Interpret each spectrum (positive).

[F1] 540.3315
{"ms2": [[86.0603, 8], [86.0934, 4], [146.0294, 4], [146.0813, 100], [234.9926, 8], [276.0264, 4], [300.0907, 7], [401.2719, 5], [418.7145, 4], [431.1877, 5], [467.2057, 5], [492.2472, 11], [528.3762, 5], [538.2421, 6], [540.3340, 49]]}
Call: Low-mass fragments fit 146.0813 C6H12NO3+, 86.0603 C4H8NO+. RT = 354 s

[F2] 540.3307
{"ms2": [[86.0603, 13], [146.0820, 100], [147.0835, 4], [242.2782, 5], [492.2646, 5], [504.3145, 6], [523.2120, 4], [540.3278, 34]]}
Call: Low-mass fragments fit 86.0603 C4H8NO+. Candidate ion formulas, none certain: C25H51NO9P+, score 0.19; C32H46NO6+, score 0.12. RT = 354 s

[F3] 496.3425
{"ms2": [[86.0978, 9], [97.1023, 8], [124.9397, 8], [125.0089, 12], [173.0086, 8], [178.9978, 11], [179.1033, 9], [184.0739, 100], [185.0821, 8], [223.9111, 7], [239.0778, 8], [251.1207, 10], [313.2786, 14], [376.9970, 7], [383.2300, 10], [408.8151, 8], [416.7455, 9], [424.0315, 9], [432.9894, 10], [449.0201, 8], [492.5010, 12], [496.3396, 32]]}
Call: Tentative composition C24H51NO7P+. RT = 356 s.
Peak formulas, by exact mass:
  496.3396 precursor
  185.0821 C9H13O4+
  184.0739 C5H15NO4P+
  97.1023 C7H13+

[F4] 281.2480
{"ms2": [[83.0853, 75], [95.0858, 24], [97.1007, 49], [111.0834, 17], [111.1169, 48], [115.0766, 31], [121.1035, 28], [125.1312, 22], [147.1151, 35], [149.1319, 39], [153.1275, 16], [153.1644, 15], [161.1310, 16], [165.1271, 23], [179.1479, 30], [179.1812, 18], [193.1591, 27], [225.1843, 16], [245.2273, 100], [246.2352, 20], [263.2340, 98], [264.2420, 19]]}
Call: C18H33O2+; most likely C18H32O2 as [M+H]+. No structure assigned. RT = 359 s.
Peak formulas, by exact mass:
  245.2273 C18H29+ loss of 2 H2O
  225.1843 C14H25O2+ loss of C4H8
  193.1591 C13H21O+ loss of C5H12O
  165.1271 C11H17O+
  153.1644 C11H21+
  153.1275 C10H17O+
  149.1319 C11H17+
  115.0766 C6H11O2+
  111.1169 C8H15+
  97.1007 C7H13+
  95.0858 C7H11+
  83.0853 C6H11+

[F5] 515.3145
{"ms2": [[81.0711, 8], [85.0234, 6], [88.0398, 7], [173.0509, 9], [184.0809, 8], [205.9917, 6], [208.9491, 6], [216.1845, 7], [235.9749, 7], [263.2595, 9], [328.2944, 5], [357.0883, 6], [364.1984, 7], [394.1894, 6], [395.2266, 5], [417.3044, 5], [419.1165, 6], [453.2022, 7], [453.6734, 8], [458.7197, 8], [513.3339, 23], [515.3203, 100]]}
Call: Low-mass fragments fit 88.0398 C3H6NO2+, 81.0711 C6H9+. RT = 360 s

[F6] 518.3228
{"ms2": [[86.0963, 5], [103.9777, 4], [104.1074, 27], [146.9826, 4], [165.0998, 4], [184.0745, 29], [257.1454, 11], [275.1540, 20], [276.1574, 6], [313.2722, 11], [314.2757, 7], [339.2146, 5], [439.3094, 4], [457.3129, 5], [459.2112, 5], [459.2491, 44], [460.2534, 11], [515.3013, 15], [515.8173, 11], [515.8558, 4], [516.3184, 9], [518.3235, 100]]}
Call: Likely the lipid LPC 16:0 (C24H50NO7P, [M+Na]+). RT = 367 s.
Peak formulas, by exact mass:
  459.2491 C21H41NaO7P+ loss of C3H9N
  313.2722 C19H37O3+
  146.9826 C2H5NaO4P+
  104.1074 C5H14NO+
  86.0963 C5H12N+

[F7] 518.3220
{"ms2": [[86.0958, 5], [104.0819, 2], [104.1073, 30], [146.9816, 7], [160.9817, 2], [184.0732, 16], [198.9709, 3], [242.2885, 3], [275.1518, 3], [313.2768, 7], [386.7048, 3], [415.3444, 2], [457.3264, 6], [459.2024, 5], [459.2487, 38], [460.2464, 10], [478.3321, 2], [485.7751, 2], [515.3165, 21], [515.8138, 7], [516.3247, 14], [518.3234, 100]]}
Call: Likely the lipid LPC 16:0 (C24H50NO7P, [M+Na]+). RT = 368 s.
Peak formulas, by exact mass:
  518.3234 precursor
  478.3321 C24H49NO6P+ loss of HNaO
  460.2464 C20H40NNaO7P+ loss of C4H10
  459.2487 C21H41NaO7P+ loss of C3H9N
  146.9816 C2H5NaO4P+
  104.1073 C5H14NO+
  86.0958 C5H12N+

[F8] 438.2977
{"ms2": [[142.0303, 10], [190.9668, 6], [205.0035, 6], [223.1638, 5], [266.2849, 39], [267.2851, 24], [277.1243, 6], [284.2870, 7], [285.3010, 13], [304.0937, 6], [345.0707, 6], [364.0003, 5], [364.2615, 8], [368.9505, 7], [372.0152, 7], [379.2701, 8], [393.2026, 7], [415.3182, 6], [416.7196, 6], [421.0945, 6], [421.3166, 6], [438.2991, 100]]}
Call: Tentative composition C21H45NO6P+. RT = 369 s

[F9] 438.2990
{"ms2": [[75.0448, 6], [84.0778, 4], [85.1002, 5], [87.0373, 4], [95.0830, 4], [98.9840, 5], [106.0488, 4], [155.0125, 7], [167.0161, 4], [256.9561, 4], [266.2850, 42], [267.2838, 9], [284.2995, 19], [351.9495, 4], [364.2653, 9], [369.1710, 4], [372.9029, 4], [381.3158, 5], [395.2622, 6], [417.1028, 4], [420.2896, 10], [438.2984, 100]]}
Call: A weak lead: LPE O-16:1, C21H44NO6P, [M+H]+. RT = 370 s.
Peak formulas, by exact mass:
  438.2984 precursor
  420.2896 C21H43NO5P+ loss of H2O
  266.2850 C18H36N+
  106.0488 C3H8NO3+
  98.9840 H4O4P+
  85.1002 C6H13+
  75.0448 C3H7O2+

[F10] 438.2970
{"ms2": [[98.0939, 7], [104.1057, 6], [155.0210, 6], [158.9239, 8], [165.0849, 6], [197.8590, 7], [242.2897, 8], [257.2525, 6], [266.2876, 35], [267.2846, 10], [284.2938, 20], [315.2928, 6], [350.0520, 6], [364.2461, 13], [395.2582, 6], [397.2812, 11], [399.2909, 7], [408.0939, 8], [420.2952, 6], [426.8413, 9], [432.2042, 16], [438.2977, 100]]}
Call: Ion formula C21H45NO6P+; adduct and structure open. A better scan would help confirm this. RT = 371 s

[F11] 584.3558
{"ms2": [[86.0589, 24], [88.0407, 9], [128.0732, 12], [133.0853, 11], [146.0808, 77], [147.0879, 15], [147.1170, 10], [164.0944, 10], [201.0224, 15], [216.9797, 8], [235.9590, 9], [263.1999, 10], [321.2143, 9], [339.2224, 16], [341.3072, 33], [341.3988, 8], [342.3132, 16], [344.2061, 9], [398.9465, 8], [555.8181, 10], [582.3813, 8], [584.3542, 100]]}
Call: Tentative composition C27H55NO10P+. RT = 380 s.
Ranked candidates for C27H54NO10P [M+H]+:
  CCCCCCCCCCCCCCCCCC(=O)OCC(O)COP(=O)(O)OCCNC(=O)OCCOC 0.39
  not listed 0.61
Peak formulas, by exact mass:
  584.3542 precursor
  344.2061 C17H30NO6+
  341.3072 C21H41O3+
  263.1999 C17H27O2+
  147.1170 C11H15+
  146.0808 C6H12NO3+
  133.0853 C6H13O3+
  86.0589 C4H8NO+

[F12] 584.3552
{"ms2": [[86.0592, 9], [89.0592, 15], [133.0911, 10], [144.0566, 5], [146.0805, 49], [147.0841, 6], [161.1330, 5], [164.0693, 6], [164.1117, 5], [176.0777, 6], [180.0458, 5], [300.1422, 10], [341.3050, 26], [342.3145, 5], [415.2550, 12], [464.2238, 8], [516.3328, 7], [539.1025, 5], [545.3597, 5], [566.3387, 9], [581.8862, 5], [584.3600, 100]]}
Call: Low-mass fragments fit 161.1330 C12H17+, 146.0805 C6H12NO3+, 89.0592 C4H9O2+, 86.0592 C4H8NO+. Often a marker: 89.0592 (polyethylene glycol unit); isomers are possible. RT = 381 s

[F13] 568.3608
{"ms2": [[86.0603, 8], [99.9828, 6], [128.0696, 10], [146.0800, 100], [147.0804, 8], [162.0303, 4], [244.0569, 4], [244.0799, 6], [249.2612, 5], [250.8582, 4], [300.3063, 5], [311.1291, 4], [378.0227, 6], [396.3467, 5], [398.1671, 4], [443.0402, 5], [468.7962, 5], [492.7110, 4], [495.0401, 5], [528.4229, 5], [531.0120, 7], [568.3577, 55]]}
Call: Low-mass fragments fit 146.0800 C6H12NO3+, 86.0603 C4H8NO+. Candidate ion formulas, none certain: C27H55NO9P+, score 0.25. RT = 391 s

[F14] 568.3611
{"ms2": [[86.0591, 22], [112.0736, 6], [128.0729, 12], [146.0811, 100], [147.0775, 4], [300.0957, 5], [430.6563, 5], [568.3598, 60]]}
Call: Low-mass fragments fit 146.0811 C6H12NO3+, 86.0591 C4H8NO+. RT = 392 s

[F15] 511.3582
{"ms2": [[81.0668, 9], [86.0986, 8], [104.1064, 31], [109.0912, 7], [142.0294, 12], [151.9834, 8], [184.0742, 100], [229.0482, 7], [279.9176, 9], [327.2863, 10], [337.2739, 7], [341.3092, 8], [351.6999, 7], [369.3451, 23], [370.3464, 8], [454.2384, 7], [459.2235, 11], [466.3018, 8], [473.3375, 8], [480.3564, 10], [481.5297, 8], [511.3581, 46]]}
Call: Low-mass fragments fit 104.1064 C5H14NO+. Often a marker: 104.1064 (choline); isomers are possible. RT = 392 s

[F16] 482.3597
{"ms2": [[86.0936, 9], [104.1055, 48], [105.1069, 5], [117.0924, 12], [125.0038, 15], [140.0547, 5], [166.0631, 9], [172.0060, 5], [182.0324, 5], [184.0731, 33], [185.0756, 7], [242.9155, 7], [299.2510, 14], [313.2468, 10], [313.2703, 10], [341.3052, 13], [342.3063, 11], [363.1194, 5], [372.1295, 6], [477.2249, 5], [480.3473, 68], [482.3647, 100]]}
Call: Ion formula C24H53NO6P+; adduct and structure open. A better scan would help confirm this. RT = 393 s

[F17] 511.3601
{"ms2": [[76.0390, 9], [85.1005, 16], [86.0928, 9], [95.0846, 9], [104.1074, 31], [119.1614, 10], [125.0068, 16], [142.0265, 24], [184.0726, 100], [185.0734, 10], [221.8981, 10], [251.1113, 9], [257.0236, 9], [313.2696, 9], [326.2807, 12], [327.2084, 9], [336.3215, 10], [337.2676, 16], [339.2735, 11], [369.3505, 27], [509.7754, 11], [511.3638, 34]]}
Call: Low-mass fragments fit 104.1074 C5H14NO+, 85.1005 C6H13+, 76.0390 C2H6NO2+. Often a marker: 104.1074 (choline); isomers are possible. RT = 394 s

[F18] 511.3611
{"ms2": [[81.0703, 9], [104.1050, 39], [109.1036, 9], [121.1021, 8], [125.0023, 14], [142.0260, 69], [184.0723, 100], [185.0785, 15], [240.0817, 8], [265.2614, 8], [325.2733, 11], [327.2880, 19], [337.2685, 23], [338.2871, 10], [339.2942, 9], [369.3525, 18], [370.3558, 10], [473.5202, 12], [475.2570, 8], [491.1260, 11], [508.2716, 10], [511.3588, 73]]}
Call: Low-mass fragments fit 121.1021 C9H13+, 81.0703 C6H9+. RT = 394 s

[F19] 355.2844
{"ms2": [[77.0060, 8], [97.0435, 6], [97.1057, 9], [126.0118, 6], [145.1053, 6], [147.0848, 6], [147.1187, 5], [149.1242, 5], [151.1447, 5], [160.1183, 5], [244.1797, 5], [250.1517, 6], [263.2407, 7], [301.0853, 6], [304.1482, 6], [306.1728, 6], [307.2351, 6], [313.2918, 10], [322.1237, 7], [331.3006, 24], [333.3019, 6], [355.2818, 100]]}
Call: Ion formula C21H39O4+; adduct and structure open. A better scan would help confirm this. RT = 396 s

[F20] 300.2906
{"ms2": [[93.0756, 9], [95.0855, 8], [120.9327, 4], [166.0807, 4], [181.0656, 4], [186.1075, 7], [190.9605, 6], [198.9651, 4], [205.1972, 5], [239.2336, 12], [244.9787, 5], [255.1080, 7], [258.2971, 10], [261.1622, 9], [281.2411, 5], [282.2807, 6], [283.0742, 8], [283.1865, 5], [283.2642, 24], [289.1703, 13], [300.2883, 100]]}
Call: Ion formula C18H38NO2+; adduct and structure open. RT = 398 s

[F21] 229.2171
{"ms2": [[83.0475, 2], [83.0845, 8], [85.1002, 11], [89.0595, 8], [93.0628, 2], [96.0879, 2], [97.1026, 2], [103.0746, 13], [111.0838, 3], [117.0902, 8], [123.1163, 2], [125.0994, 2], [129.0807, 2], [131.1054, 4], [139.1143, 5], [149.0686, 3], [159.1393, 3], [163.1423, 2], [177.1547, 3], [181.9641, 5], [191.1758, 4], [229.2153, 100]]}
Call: C14H29O2+; most likely C14H28O2 as [M+H]+. No structure assigned. Likely class: Fatty Acyls. A better scan would help confirm this. RT = 409 s.
Ranked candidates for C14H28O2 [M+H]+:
  Ethyl dodecanoate, CCCCCCCCCCCC(=O)OCC 0.07
  Myristic acid, CCCCCCCCCCCCCC(=O)O 0.07
  not listed 0.86
Peak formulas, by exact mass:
  229.2153 precursor
  159.1393 C9H19O2+ loss of C5H10
  131.1054 C7H15O2+ loss of C7H14
  123.1163 C9H15+
  117.0902 C6H13O2+
  103.0746 C5H11O2+
  85.1002 C6H13+
  83.0845 C6H11+

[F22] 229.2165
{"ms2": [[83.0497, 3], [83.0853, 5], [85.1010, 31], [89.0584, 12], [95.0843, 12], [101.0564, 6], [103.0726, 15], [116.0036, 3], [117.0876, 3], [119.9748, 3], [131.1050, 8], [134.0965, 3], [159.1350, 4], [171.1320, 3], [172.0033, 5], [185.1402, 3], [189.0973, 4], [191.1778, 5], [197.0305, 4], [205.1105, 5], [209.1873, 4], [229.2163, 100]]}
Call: C14H29O2+; most likely C14H28O2 as [M+H]+. No structure assigned. RT = 411 s

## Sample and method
Source: Homo sapiens
Instrument: impact
Time: day 0
Extract: ethanol-water (9:1)
Method: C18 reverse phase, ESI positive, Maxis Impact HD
Clinical group: healthy
Material: feces
Data set: Malawi Legume Study
Keywords: Stool, metabolomics
